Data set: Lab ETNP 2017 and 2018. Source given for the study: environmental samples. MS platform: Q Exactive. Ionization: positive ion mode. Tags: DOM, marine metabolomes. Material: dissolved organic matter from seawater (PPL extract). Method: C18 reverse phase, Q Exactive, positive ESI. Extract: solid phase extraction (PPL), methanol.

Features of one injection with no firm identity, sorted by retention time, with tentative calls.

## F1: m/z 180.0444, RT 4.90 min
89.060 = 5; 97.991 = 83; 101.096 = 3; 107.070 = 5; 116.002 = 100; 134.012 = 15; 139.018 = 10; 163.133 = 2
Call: Reads as calcium adduct ion (CaC6H10N3O+). (p = 0.90)

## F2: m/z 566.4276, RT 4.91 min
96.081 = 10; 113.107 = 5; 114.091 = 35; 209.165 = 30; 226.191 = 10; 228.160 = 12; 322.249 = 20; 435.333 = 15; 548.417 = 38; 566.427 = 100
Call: Mass differences fit H2O to 548.417. Best ion formula, uncertain: C30H56N5O5+. (p = 0.87)

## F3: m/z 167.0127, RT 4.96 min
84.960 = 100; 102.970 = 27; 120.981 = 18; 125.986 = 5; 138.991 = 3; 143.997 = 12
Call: Likely inorganic or metal-containing ion. (p = 0.80)

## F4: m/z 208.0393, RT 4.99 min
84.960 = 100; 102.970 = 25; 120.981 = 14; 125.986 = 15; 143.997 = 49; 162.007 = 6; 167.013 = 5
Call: Reads as calcium adduct ion (CaC7H10N3O2+). (p = 0.80)

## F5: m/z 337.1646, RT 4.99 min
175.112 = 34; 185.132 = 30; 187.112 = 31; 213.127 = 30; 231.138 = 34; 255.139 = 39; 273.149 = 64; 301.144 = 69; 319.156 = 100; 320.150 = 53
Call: Mass differences fit 2 H2O to 301.144, CH2O2 + H2O to 273.149, C6H10O5 to 175.112. No confident formula. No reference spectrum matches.

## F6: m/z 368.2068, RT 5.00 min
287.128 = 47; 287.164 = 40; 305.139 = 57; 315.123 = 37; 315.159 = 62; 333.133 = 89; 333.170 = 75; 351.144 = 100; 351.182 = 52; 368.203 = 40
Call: Mass differences fit H2O + NH3 to 333.170. Peaks explained: 333.170 C19H25O5+, 315.159 C19H23O4+, 305.139 C17H21O5+. Likely formula C19H26O6 ([M+NH4]+, ion C19H30NO6+). (p = 0.95)

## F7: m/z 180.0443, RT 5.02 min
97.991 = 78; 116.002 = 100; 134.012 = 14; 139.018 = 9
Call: Reads as calcium adduct ion (CaC6H10N3O+). (p = 0.90)

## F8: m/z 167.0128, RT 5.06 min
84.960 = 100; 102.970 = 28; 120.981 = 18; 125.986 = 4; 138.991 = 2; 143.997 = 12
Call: Likely inorganic or metal-containing ion. (p = 0.80)

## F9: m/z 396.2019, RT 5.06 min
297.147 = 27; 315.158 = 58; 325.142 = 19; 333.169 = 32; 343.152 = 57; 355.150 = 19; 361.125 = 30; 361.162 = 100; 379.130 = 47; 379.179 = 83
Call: Ion formula C20H30NO7+; adduct and structure open. This scan alone may not settle the call.

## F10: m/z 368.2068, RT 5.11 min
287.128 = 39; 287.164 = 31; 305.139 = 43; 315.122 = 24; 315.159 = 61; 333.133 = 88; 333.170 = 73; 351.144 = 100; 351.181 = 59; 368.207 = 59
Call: Mass differences fit NH3 to 351.181, H2O + NH3 to 333.170. Likely formula C19H26O6 ([M+NH4]+, ion C19H30NO6+). (p = 0.95)

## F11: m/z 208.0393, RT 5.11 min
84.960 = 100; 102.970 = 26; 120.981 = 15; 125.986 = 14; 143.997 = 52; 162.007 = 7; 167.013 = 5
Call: Reads as calcium adduct ion (CaC7H10N3O2+). (p = 0.80)

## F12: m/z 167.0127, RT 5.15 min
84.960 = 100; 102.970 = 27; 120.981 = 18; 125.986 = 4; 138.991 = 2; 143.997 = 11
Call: Likely inorganic or metal-containing ion. (p = 0.80)

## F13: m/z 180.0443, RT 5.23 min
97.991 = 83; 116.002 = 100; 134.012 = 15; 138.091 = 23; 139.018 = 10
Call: Reads as calcium adduct ion (CaC6H10N3O+). (p = 0.90)

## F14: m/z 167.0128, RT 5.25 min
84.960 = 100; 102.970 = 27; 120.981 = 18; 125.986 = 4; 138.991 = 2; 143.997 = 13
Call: Likely inorganic or metal-containing ion. (p = 0.80)

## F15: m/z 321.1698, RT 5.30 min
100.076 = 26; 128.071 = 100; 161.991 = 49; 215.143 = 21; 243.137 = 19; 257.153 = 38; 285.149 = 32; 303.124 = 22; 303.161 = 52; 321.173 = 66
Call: Mass differences fit 2 H2O to 285.149, CH2O2 + H2O to 257.153. Small ions: 128.071 C6H10NO2+, 100.076 C5H10NO+. No confident formula. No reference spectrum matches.

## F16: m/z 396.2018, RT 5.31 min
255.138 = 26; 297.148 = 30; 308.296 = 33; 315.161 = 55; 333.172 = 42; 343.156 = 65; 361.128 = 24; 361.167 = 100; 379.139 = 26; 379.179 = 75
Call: Ion formula C20H30NO7+; adduct and structure open. This scan alone may not settle the call.

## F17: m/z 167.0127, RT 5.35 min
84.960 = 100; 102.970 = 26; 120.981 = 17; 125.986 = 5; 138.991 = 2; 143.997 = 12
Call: Likely inorganic or metal-containing ion. (p = 0.80)

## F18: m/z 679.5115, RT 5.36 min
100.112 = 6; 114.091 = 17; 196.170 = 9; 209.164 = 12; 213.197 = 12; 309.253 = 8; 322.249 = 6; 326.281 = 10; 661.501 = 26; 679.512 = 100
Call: Mass differences fit H2O to 661.501. Fragment formulas: 661.501 C36H65N6O5+, 326.281 C18H36N3O2+, 309.253 C18H33N2O2+, 213.197 C12H25N2O+, 196.170 C12H22NO+, 114.091 C6H12NO+. Likely formula C36H66N6O6 ([M+H]+, ion C36H67N6O6+). (p = 0.80)

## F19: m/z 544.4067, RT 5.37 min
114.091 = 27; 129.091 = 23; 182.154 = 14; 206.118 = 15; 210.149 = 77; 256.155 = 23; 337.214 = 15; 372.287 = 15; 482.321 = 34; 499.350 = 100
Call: Mass differences fit C2H7N to 499.350. Best ion formula, uncertain: C27H54N5O6+. Another ion of the same compound would help confirm this. (p = 0.51)

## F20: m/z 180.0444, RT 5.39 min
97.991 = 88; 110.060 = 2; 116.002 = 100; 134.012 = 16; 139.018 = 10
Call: Reads as calcium adduct ion (CaC6H10N3O+). (p = 0.90)

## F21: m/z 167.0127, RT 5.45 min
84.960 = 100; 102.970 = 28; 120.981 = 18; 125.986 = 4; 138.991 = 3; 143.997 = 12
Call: Likely inorganic or metal-containing ion. (p = 0.80)

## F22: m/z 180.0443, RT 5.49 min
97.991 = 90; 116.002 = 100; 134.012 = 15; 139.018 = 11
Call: Reads as calcium adduct ion (CaC6H10N3O+). (p = 0.90)

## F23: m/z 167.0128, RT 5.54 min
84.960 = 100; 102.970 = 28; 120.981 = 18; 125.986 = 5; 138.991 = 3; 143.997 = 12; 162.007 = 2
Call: Likely inorganic or metal-containing ion. (p = 0.80)

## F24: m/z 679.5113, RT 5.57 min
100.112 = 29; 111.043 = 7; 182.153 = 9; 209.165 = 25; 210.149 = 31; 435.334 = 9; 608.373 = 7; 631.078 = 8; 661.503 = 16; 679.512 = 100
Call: Main product ions: 210.149 C12H20NO2+, 100.112 C6H14N+. Tentatively O=C1CCCCC(=O)NCCCCCCNC(=O)CCCCC(=O)NCCCCCCNC(=O)CCCCC(=O)NCCCCCCN1 or a related isomer (C36H66N6O6, [M+H]+). (p = 0.51).
Ranked candidates for C36H66N6O6 [M+H]+: 0.35 O=C1CCCCC(=O)NCCCCCCNC(=O)CCCCC(=O)NCCCCCCNC(=O)CCCCC(=O)NCCCCCCN1 | 0.65 not listed

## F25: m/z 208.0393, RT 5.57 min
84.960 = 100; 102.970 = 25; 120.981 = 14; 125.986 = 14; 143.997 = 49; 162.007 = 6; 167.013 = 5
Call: Reads as calcium adduct ion (CaC7H10N3O2+). (p = 0.80)

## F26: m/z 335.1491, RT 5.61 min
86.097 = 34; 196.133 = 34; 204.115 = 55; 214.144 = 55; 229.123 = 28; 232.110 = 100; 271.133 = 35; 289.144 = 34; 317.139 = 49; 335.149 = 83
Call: Mass differences fit H2O to 317.139, CH2O2 to 289.144, CH2O2 + H2O to 271.133. Small ions: 86.097 C5H12N+. Possible markers: 86.097 (leucine or isoleucine immonium). No confident formula. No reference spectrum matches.

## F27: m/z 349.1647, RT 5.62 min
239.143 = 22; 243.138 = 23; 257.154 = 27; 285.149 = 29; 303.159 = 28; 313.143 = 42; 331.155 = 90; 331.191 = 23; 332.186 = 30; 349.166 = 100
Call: Mass differences fit H2O to 331.155, 2 H2O to 313.143, CH2O2 to 303.159, CH2O2 + H2O to 285.149. Fragments: 331.155 C19H23O5+, 313.143 C19H21O4+, 303.159 C18H23O4+, 285.149 C18H21O3+, 257.154 C17H21O2+, 243.138 C16H19O2+. Likely formula C19H24O6 ([M+H]+, ion C19H25O6+). (p = 0.84)

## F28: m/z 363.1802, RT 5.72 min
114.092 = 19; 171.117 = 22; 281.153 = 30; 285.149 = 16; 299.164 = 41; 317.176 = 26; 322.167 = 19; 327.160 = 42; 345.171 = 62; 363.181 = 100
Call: Mass differences fit 2 H2O to 327.160, CH2O2 to 317.176, CH2O2 + H2O to 299.164. Likely formula C20H26O6 ([M+H]+, ion C20H27O6+). This scan alone may not settle the call. (p = 0.78)

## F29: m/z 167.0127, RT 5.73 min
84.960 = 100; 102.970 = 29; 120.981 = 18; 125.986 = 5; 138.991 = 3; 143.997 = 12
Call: Likely inorganic or metal-containing ion. (p = 0.80)

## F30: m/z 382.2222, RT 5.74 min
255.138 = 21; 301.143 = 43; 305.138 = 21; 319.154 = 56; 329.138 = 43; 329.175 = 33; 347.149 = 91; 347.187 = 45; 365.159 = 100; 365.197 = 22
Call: Mass differences fit NH3 to 365.197. Likely formula C20H28O6 ([M+NH4]+, ion C20H32NO6+). (p = 0.89)

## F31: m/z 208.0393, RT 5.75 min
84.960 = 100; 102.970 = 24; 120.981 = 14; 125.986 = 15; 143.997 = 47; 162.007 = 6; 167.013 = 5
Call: Reads as calcium adduct ion (CaC7H10N3O2+). (p = 0.80)

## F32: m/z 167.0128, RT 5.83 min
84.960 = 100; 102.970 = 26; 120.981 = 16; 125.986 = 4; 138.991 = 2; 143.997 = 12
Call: Likely inorganic or metal-containing ion. (p = 0.80)

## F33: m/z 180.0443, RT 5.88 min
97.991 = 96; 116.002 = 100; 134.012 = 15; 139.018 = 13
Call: Reads as calcium adduct ion (CaC6H10N3O+). (p = 0.90)

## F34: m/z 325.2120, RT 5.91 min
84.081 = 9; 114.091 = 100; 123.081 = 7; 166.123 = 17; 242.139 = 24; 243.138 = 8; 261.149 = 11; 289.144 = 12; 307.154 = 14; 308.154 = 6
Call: Fragment formulas: 242.139 C12H20NO4+, 114.091 C6H12NO+. Best ion formula, uncertain: C17H29N2O4+. (p = 0.82)
